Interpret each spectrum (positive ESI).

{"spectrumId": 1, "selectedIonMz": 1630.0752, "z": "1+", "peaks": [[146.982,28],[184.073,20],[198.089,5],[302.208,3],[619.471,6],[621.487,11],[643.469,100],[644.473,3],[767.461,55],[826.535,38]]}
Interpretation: Best ion formula, uncertain: C92H156N2NaO16P2+. This ion alone may not settle the call. Much of the strong signal is not assigned to this ion. Observed at 517 s.

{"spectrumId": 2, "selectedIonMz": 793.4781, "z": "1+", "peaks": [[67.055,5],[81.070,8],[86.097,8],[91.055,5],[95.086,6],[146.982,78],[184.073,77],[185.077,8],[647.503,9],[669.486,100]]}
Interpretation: Fragments with one fitting formula: 95.086 C7H11+, 86.097 C5H12N+, 81.070 C6H9+, 67.055 C5H7+. Formula: undetermined. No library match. Observed at 529 s.

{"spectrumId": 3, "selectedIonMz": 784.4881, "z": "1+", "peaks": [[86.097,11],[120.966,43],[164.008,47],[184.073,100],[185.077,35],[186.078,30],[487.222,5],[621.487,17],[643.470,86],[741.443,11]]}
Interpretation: Best ion formula, uncertain: C43H72NNaO8P+. Observed at 532 s.

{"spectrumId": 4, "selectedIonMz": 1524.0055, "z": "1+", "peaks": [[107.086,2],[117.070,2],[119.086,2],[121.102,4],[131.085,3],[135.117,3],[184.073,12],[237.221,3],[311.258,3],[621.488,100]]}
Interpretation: Composition C86H145N2O16P2+; not identified further. This ion alone may not settle the call. Much of the strong signal is not assigned to this ion. Observed at 530 s.

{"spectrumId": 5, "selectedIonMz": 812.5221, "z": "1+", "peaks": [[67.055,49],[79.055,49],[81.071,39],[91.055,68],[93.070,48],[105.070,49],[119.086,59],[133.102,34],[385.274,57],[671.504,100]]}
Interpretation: Composition C47H75NO8P+; not identified further. Class: Glycerophospholipids. (p = 1.00). Observed at 524 s.
Peak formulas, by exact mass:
67.055 C5H7+
79.055 C6H7+
81.071 C6H9+
91.055 C7H7+
93.070 C7H9+
105.070 C8H9+
119.086 C9H11+
133.102 C10H13+

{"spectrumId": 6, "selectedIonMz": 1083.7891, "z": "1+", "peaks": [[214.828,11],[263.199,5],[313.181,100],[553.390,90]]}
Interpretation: Composition C60H116NaO10S2+; not identified further. This ion alone may not settle the call. Much of the strong signal is not assigned to this ion. Observed at 520 s.

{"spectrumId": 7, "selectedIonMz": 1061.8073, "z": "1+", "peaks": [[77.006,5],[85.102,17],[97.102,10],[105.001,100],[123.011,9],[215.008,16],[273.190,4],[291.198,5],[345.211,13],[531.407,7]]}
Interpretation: Best ion formula, uncertain: C60H117O10S2+. (p = 0.58). Observed at 522 s.
Peak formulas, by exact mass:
77.006 C2H5OS+
85.102 C6H13+
97.102 C7H13+
105.001 C3H5O2S+
123.011 C3H7O3S+
273.190 C15H29O2S+
345.211 C18H33O4S+
Candidates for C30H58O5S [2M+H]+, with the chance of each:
0.30 Didodecyl 3,3'-sulphinylbispropionate, CCCCCCCCCCCCOC(=O)CC[S+]([O-])CCC(=O)OCCCCCCCCCCCC
0.70 something else

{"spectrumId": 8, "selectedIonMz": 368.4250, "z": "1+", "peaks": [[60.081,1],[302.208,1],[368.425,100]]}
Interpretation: Best ion formula, uncertain: C25H54N+. Observed at 517 s.

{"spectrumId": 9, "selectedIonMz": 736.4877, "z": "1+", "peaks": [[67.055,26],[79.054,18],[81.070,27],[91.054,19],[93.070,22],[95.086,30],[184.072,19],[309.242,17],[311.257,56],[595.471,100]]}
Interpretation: Composition C41H71NO8P+; not identified further. Class: Glycerophospholipids. (p = 1.00). Observed at 507 s.
Peak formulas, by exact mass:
67.055 C5H7+
79.054 C6H7+
81.070 C6H9+
91.054 C7H7+
93.070 C7H9+
95.086 C7H11+

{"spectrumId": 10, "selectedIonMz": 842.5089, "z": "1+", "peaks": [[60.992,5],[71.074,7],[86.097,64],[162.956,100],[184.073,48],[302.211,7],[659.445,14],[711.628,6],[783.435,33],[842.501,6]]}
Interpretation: Probably PC 38:7, C46H78NO8P, as [M+K]+. This ion alone may not settle the call. (p = 0.87). Observed at 504 s.
Peak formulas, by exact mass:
60.992 CHO3+
86.097 C5H12N+
162.956 C2H5KO4P+

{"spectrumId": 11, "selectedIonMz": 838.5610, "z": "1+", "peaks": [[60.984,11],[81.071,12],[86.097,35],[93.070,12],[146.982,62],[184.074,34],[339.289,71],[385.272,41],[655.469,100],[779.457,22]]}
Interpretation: Best ion formula, uncertain: C46H81NO10P+. This ion alone may not settle the call. (p = 0.83). Observed at 503 s.
Peak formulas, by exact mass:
81.071 C6H9+
93.070 C7H9+
184.074 C5H15NO4P+
339.289 C21H39O3+
385.272 C18H42O6P+

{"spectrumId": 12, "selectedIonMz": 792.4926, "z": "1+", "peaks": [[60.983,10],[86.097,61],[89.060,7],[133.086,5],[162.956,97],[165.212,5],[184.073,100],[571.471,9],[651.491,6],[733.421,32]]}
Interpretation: Precursor loses C3H9N to 733.421. Fragments with one fitting formula: 133.086 C6H13O3+, 89.060 C4H9O2+, 86.097 C5H12N+. Formula: undetermined. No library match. Observed at 504 s.

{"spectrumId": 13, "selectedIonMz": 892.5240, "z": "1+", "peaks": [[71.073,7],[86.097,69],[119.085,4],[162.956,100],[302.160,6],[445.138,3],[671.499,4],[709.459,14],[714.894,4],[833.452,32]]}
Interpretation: A weak lead: PC 42:10, C50H80NO8P, [M+K]+. This ion alone may not settle the call. (p = 0.67). Observed at 513 s.
Peak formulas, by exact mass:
86.097 C5H12N+
162.956 C2H5KO4P+
709.459 C38H71KO7P+ loss of C12H9NO
833.452 C47H71KO8P+ loss of C3H9N

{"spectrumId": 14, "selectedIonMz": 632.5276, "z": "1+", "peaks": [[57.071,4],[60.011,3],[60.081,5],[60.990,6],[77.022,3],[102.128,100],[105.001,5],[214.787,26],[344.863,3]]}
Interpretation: Fragments with one fitting formula: 102.128 C6H16N+, 60.081 C3H10N+. Formula: undetermined. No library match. Observed at 521 s.

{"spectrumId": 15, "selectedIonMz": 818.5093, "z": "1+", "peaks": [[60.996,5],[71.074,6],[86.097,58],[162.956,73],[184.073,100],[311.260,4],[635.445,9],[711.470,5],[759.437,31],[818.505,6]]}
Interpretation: Probably PC 36:5, C44H78NO8P, as [M+K]+. This ion alone may not settle the call. (p = 0.78). Observed at 532 s.
Peak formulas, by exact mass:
86.097 C5H12N+
162.956 C2H5KO4P+
759.437 C41H69KO8P+ loss of C3H9N
818.505 C44H78KNO8P+ precursor

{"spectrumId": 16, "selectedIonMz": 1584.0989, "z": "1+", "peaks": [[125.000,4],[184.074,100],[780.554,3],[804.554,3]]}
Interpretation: Best ion formula, uncertain: C90H157N2O16P2+. Observed at 523 s.
Peak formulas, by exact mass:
125.000 C2H6O4P+
184.074 C5H15NO4P+

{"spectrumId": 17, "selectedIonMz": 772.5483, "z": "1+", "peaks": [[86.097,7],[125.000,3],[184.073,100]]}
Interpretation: Probably PC 34:3;O, C42H78NO9P, as [M+H]+. (p = 0.87). Observed at 510 s.
Peak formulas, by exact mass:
86.097 C5H12N+
184.073 C5H15NO4P+

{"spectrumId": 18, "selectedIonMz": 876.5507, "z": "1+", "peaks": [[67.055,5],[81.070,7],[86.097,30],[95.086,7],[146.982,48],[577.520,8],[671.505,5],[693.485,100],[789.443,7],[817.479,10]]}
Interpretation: Probably PC 42:10, C50H80NO8P, as [M+Na]+. (p = 0.77). Observed at 508 s.
Peak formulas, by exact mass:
67.055 C5H7+
81.070 C6H9+
86.097 C5H12N+
95.086 C7H11+
146.982 C2H5NaO4P+
693.485 C38H71NaO7P+ loss of C12H9NO
817.479 C47H71NaO8P+ loss of C3H9N

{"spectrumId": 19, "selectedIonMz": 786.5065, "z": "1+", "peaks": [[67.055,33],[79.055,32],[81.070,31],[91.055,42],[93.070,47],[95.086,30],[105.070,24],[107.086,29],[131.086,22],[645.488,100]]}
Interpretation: Composition C45H73NO8P+; not identified further. Class: Glycerophospholipids. (p = 1.00). Observed at 508 s.
Peak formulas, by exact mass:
67.055 C5H7+
79.055 C6H7+
81.070 C6H9+
91.055 C7H7+
93.070 C7H9+
95.086 C7H11+
105.070 C8H9+
107.086 C8H11+
131.086 C10H11+

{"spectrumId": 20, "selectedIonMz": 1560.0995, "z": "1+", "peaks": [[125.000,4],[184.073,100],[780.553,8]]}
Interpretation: Probably PC 36:5, C44H78NO8P, as [2M+H]+. This ion alone may not settle the call. (p = 0.88). Observed at 517 s.
Peak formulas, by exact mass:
125.000 C2H6O4P+
184.073 C5H15NO4P+

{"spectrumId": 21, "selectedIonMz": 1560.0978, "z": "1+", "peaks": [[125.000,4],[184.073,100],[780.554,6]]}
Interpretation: Probably PC 36:5, C44H78NO8P, as [2M+H]+. This ion alone may not settle the call. (p = 0.87). Observed at 530 s.
Peak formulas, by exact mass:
125.000 C2H6O4P+
184.073 C5H15NO4P+

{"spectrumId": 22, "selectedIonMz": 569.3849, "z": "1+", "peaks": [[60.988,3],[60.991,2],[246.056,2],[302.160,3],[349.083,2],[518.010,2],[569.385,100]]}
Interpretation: Composition C30H58NaO6S+; not identified further. This ion alone may not settle the call. The spectrum may be mixed. Observed at 525 s.

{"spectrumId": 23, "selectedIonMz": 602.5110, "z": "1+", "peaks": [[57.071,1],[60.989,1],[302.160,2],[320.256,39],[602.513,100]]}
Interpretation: Candidate ion formulas, none certain: C33H68N3O6+ (78% of fragment height). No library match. Observed at 522 s.

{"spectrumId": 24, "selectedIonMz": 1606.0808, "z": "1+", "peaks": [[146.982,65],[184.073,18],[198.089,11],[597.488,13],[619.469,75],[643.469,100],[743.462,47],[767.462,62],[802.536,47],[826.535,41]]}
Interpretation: Composition C90H156N2NaO16P2+; not identified further. This ion alone may not settle the call. Much of the strong signal is not assigned to this ion. Observed at 515 s.

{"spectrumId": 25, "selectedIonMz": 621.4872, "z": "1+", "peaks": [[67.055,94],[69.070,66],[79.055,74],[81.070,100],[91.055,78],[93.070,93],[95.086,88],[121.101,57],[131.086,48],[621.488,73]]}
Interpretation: Best ion formula, uncertain: C41H65O4+. (p = 0.58). Observed at 528 s.
Peak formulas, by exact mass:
67.055 C5H7+
69.070 C5H9+
79.055 C6H7+
81.070 C6H9+
91.055 C7H7+
93.070 C7H9+
95.086 C7H11+
121.101 C9H13+
131.086 C10H11+
621.488 C41H65O4+ precursor

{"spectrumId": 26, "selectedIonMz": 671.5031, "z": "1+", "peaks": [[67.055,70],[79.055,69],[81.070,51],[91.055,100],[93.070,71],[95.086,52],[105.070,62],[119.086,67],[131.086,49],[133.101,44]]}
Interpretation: Best ion formula, uncertain: C45H67O4+. Observed at 528 s.
Peak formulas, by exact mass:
67.055 C5H7+
79.055 C6H7+
81.070 C6H9+
91.055 C7H7+
93.070 C7H9+
95.086 C7H11+
105.070 C8H9+
119.086 C9H11+
131.086 C10H11+
133.101 C10H13+

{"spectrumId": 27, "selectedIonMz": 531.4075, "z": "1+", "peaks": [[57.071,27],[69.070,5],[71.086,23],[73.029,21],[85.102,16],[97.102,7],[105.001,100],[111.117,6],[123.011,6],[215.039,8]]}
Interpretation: [M+H]+ of C30H58O5S; probably CCCCCCCCCCCCOC(=O)CCSCCC(=O)OCCCCCCC(O)CCCCC or a near isomer. (p = 0.87). Observed at 518 s.
Peak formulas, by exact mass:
57.071 C4H9+
69.070 C5H9+
71.086 C5H11+
73.029 C3H5O2+
85.102 C6H13+
97.102 C7H13+
105.001 C3H5O2S+
111.117 C8H15+
123.011 C3H7O3S+
Candidates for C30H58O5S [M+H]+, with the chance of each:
0.30 Didodecyl 3,3'-sulphinylbispropionate, CCCCCCCCCCCCOC(=O)CC[S+]([O-])CCC(=O)OCCCCCCCCCCCC
0.05 CCCCCCCCCCCCOC(=O)CCSCCC(=O)OCCCCCCC(O)CCCCC
0.04 CCCCCCCCCCCCOC(=O)CCSCC(O)C(=O)OCCCCCCCCCCCC
0.03 CC(C)CCCCCCCCCOC(=O)CC[S+]([O-])CCC(=O)OCCCCCCCCCC(C)C (in silico)
0.03 CCCCCCCCCCCCOC(=O)CCSCCC(=O)OCCCCCCCCCCCCO (in silico)
0.55 something else

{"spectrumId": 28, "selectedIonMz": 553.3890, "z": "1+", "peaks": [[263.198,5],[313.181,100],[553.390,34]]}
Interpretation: [M+Na]+ of C30H58O5S; probably CCCCCCCCCCCCOC(=O)CCSCCC(=O)OCCCCCCC(O)CCCCC or a near isomer. Class: Carboxylic acids and derivatives. This ion alone may not settle the call. (p = 0.81). Observed at 518 s.
Peak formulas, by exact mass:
313.181 C15H30NaO3S+
553.390 C30H58NaO5S+ precursor

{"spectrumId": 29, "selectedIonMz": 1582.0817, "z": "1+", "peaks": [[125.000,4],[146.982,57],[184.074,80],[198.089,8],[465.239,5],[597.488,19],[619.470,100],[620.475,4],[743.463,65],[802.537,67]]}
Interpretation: Composition C88H156N2NaO16P2+; not identified further. This ion alone may not settle the call. Much of the strong signal is not assigned to this ion. Observed at 514 s.

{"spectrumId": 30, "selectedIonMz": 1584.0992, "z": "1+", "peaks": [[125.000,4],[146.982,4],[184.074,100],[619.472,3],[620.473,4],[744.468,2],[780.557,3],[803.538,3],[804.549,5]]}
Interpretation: Best ion formula, uncertain: C90H157N2O16P2+. Observed at 511 s.
Peak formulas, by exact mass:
125.000 C2H6O4P+
184.074 C5H15NO4P+

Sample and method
Sample origin: Mus musculus
Instrument: Thermo Q Exactive HF-X Orbitrap
Preparation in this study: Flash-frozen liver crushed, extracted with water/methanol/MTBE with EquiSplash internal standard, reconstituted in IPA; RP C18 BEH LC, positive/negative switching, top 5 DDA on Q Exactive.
Sample: genotype: wild type; extract: water/methanol/MTBE liquid-liquid partition; material: liver; strain: C57BL/6J; method: reversed phase C18 lipidomics, positive/negative switching
Title: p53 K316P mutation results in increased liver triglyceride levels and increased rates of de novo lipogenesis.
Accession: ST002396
